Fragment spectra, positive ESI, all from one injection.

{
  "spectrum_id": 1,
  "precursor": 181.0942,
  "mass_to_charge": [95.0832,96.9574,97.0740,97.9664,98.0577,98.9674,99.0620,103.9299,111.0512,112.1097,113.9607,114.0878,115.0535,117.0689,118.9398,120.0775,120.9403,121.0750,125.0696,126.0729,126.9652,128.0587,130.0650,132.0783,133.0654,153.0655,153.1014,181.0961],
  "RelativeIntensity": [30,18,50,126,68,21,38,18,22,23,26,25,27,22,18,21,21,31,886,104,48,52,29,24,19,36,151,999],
  "ion": ["","","C5H9N2+ (loss of C4H4O2)","","C5H8NO+ (loss of C4H5NO)","","","","","","","","","","","","","","C6H9N2O+ (loss of C3H4O)","","","","","","","C7H9N2O2+ (loss of C2H4)","C8H13N2O+ (loss of CO)","precursor"]
}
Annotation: Tentative composition C9H13N2O2+. A better scan would help confirm this. Observed at 3.3 min.

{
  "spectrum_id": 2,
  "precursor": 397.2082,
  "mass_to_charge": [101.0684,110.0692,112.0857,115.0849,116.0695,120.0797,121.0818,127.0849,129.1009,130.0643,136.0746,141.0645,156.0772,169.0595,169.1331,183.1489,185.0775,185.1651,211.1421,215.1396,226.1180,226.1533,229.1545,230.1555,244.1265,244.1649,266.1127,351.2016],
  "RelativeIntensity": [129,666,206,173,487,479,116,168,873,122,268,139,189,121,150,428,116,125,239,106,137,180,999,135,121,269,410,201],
  "ion": ["C4H9N2O+","C5H8N3+","C5H10N3+","C5H11N2O+","C5H10NO2+","C8H10N+","","C6H11N2O+","C6H13N2O+","C9H8N+","C8H10NO+","C6H9N2O2+","","C7H9N2O3+","C9H17N2O+","C10H19N2O+","","C10H21N2O+","C11H19N2O2+","","","C11H20N3O2+","","","C10H18N3O4+","","","C17H27N4O4+ (loss of CH2O2)"]
}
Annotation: Likely formula C18H28N4O6 ([M+H]+, ion C18H29N4O6+). Observed at 4.1 min.

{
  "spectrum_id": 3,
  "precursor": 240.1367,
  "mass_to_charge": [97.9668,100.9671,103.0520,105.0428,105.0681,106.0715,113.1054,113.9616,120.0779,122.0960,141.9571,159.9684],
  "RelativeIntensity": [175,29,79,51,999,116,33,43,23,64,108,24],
  "ion": ["","","C8H7+","","C8H9+","","","","","C8H12N+","",""]
}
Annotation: Tentative composition C16H18NO+. Observed at 1.6 min.

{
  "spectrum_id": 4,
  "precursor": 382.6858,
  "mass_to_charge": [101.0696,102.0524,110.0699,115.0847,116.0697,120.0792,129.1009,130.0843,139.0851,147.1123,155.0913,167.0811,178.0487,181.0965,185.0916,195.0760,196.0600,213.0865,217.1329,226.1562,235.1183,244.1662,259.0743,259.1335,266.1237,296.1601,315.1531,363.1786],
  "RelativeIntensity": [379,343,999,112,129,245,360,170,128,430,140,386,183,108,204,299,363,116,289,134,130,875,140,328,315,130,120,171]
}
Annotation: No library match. No formula scored well. By mass alone: 116.0697 C5H10NO2+, 115.0847 C5H11N2O+, 102.0524 C4H8NO2+, 101.0696 C4H9N2O+. Observed at 3.6 min.

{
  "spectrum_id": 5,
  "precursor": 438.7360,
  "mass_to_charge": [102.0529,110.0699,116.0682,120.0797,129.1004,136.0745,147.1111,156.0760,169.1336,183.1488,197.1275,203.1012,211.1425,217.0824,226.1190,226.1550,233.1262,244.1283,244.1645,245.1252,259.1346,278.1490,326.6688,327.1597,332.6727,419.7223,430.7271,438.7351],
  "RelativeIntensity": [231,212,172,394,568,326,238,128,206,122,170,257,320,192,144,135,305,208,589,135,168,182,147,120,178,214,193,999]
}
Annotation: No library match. No formula scored well. By mass alone: 169.1336 C9H17N2O+, 116.0682 C5H10NO2+, 102.0529 C4H8NO2+. Observed at 3.9 min.

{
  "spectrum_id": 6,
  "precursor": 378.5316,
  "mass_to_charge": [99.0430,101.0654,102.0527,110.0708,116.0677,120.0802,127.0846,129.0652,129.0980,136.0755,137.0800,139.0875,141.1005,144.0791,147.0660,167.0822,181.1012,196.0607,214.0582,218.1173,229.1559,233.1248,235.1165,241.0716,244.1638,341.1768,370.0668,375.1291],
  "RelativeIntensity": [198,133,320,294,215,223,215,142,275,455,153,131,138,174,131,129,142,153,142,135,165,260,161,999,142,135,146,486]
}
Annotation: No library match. No formula scored well. By mass alone: 116.0677 C5H10NO2+, 102.0527 C4H8NO2+. Observed at 3.4 min.

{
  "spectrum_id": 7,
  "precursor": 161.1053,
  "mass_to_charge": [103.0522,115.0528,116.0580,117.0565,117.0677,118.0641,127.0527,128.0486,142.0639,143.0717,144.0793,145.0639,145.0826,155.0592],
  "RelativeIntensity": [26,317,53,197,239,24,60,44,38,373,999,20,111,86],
  "ion": ["","C9H7+ (loss of CH6N2)","","","C9H9+ (loss of CH4N2)","","","","","","C10H10N+ (loss of NH3)","","",""]
}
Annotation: Tentatively Tryptamine, NCCc1c[nH]c2ccccc12 (C10H12N2, [M+H]+). A better scan would help confirm this. Observed at 1.7 min.
Candidates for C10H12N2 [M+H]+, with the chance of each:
Tryptamine, NCCc1c[nH]c2ccccc12 (0.69)
other (0.31)

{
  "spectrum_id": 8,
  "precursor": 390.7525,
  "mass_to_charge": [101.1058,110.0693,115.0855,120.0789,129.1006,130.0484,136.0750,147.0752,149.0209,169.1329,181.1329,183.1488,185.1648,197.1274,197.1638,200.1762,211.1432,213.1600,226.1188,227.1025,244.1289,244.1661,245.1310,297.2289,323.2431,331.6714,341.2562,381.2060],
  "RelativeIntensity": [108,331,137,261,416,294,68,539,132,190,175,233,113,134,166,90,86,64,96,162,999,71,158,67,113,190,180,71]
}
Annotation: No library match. No formula scored well. By mass alone: 115.0855 C5H11N2O+, 101.1058 C5H13N2+. Observed at 4.2 min.

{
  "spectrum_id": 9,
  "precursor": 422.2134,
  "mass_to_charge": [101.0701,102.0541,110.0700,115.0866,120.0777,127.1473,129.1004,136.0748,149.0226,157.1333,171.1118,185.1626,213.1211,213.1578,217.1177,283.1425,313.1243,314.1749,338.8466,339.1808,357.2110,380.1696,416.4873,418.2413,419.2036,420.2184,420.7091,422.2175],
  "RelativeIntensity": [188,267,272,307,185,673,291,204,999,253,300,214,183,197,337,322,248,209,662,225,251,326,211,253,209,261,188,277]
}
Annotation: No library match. No formula scored well. By mass alone: 127.1473 C9H19+, 115.0866 C5H11N2O+, 102.0541 C4H8NO2+, 101.0701 C4H9N2O+. Observed at 3.7 min.

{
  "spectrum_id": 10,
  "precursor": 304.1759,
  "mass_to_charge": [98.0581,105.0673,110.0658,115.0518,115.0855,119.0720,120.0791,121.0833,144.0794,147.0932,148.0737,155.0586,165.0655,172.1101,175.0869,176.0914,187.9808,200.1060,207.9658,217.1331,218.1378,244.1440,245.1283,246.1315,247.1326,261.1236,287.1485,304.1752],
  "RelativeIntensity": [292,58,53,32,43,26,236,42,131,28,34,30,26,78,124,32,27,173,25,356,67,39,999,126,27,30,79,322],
  "ion": ["C5H8NO+","C8H9+","","","C5H11N2O+","","C8H10N+","","C10H10N+","","","","","C12H14N+","C10H11N2O+","","","C13H14NO+","","C13H17N2O+ (loss of C2H5N3O)","","","C14H17N2O2+ (loss of CH5N3)","","","","C15H19N4O2+ (loss of NH3)","precursor"]
}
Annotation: [M+H]+ of C15H21N5O2; probably N=C(N)NCCCC1NC(=O)C(Cc2ccccc2)NC1=O or a near isomer. Class: Carboxylic acids and derivatives. Observed at 1.7 min.
Candidates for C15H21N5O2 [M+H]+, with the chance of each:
N=C(N)NCCCC1NC(=O)C(Cc2ccccc2)NC1=O (0.72)
other (0.28)

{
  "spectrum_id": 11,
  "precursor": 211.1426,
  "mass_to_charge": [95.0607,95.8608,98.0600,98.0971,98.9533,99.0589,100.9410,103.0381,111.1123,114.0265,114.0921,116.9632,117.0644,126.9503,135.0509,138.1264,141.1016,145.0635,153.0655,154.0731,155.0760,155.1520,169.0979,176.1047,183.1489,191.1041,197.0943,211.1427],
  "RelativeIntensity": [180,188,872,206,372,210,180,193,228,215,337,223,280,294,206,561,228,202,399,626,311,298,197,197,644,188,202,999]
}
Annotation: Tentatively Cyclo(proline-leucine), CC(C)CC1NC(=O)C2CCCN2C1=O or a related isomer (C11H18N2O2, [M+H]+). Observed at 1.6 min.

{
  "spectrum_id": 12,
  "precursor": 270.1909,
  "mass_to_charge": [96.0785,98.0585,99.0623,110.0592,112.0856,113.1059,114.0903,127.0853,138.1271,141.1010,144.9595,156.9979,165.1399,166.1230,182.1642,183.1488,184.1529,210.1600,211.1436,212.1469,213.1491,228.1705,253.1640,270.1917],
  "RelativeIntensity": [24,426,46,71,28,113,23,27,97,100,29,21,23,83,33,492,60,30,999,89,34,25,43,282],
  "ion": ["","C5H8NO+","","C6H8NO+","","C6H13N2+","","","C9H16N+","C7H13N2O+","","","","","","C10H19N2O+ (loss of C2H5N3O)","","","C11H19N2O2+ (loss of CH5N3)","","","","C12H21N4O2+ (loss of NH3)","precursor"]
}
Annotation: Tentatively cyclo(L-Leu-Arg), CC(C)CC1NC(=O)C(CCCNC(=N)N)NC1=O or a related isomer (C12H23N5O2, [M+H]+). Class: Carboxylic acids and derivatives. Observed at 1.6 min.
Candidates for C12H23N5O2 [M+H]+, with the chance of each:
cyclo(L-Leu-Arg), CC(C)CC1NC(=O)C(CCCNC(=N)N)NC1=O (0.61)
CCC(C)C1NC(=O)C(CCCNC(=N)N)NC1=O (in silico) (0.05)
other (0.34)

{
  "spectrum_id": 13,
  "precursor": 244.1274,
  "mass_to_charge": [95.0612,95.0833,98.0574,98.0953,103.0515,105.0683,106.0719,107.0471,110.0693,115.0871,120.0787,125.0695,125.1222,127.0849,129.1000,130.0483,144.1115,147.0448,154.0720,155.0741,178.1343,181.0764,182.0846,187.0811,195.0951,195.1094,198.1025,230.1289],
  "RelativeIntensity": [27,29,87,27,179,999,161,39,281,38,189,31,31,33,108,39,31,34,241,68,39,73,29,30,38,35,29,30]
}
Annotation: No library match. Tentative formulas, best first: C10H18N3O4+, score 0.42. Observed at 3.9 min.

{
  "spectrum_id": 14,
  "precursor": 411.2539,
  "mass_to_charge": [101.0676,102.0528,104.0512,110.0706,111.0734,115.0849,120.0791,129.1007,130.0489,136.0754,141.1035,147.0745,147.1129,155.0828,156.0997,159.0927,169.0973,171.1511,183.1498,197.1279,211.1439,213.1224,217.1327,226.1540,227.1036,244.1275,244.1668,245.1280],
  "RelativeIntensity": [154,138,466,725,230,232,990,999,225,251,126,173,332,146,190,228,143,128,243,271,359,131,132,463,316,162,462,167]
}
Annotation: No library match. No formula scored well. By mass alone: 115.0849 C5H11N2O+, 102.0528 C4H8NO2+. Observed at 4.0 min.

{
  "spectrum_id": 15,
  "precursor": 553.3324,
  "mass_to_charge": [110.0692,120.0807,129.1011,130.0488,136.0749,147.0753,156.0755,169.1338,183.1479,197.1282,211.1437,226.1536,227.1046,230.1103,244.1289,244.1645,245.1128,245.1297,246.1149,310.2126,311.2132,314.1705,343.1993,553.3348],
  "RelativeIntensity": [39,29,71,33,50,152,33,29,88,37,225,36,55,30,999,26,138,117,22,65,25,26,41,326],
  "ion": ["","","C6H13N2O+","","C8H10NO+","C5H11N2O3+","","","C10H19N2O+","","","","C15H15O2+","","","","","","","","","","","precursor"]
}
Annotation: Tentatively CC(C)CC(N)C(=O)N1CCCC1C(=O)NC(C(=O)N1CCCC1C(=O)NC(CCC(N)=O)C(=O)O)C(C)C or a related isomer (C26H44N6O7, [M+H]+). Observed at 4.0 min.
Candidates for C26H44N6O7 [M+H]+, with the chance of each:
CC(C)CC(N)C(=O)N1CCCC1C(=O)NC(C(=O)N1CCCC1C(=O)NC(CCC(N)=O)C(=O)O)C(C)C (0.51)
CCC(C)C(N)C(=O)N1CCCC1C(=O)NC(C(=O)N1CCCC1C(=O)NC(CCC(N)=O)C(=O)O)C(C)C (in silico) (0.07)
other (0.42)

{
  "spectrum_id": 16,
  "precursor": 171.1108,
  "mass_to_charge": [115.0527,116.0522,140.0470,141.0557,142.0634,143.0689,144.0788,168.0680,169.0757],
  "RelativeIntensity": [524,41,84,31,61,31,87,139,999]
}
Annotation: Tentative composition C8H15N2O2+. Much of the strong signal is not assigned to this ion. Observed at 3.8 min.

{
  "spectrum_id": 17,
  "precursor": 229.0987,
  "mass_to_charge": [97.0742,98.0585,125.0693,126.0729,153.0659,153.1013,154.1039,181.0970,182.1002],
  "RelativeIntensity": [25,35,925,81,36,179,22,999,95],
  "ion": ["","","C6H9N2O+","","","C8H13N2O+ (loss of C2H4OS)","","C9H13N2O2+ (loss of CH4S)",""]
}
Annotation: Tentatively cyclo(methionylpropyl), CSCCC1NC(=O)C2CCCN2C1=O or a related isomer (C10H16N2O2S, [M+H]+). Observed at 3.2 min.
Candidates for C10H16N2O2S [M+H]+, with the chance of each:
cyclo(methionylpropyl), CSCCC1NC(=O)C2CCCN2C1=O (0.59)
other (0.41)

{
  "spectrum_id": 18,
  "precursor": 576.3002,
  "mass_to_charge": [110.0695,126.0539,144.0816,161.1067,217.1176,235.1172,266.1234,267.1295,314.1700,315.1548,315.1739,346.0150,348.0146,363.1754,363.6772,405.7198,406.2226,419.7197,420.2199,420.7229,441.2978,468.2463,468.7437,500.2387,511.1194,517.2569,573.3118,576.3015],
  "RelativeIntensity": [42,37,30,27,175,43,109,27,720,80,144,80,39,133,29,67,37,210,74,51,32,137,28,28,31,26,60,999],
  "ion": ["C5H8N3+","C6H8NO2+","","","C9H17N2O4+","","","","","","","","","","","","","","","","","C26H34N3O5+","","","","","","precursor"]
}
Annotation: Likely formula C28H41N5O8 ([M+H]+, ion C28H42N5O8+). Observed at 3.4 min.
Candidates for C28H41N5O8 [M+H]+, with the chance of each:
CC(C)C(N)C(=O)NC(Cc1ccc(O)cc1)C(=O)N1CCCC1C(=O)N1CCCC1C(=O)NC(C(=O)O)C(C)O (in silico) (0.06)
CC(C)C(NC(=O)C(N)Cc1ccc(O)cc1)C(=O)N1CCCC1C(=O)N1CCCC1C(=O)NC(C(=O)O)C(C)O (in silico) (0.05)
other (0.89)

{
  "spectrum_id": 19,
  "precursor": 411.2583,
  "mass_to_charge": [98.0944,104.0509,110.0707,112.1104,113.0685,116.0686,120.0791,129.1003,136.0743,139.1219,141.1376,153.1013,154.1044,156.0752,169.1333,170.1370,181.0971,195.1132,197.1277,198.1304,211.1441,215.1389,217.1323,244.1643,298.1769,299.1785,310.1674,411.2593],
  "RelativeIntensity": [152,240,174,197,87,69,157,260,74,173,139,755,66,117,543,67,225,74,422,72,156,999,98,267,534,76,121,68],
  "ion": ["C6H12N+","","C5H8N3+","C7H14N+","C5H9N2O+","C5H10NO2+","C8H10N+","C6H13N2O+","C8H10NO+","C8H15N2+","C8H17N2+","C8H13N2O+","","C6H10N3O2+","C9H17N2O+","","C9H13N2O2+","","C10H17N2O2+","","","","C13H17N2O+","C11H22N3O3+","C19H24NO2+","","","precursor"]
}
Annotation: Likely formula C20H34N4O5 ([M+H]+, ion C20H35N4O5+). Observed at 4.2 min.

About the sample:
Source: Xenorhabdus
Instrument: impact
Preparation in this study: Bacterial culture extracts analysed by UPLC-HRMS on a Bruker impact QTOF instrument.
Dataset: Xenorhabdus Photorhabdus GoetheUni
Tags: Xenorhabdus, Photorhabus
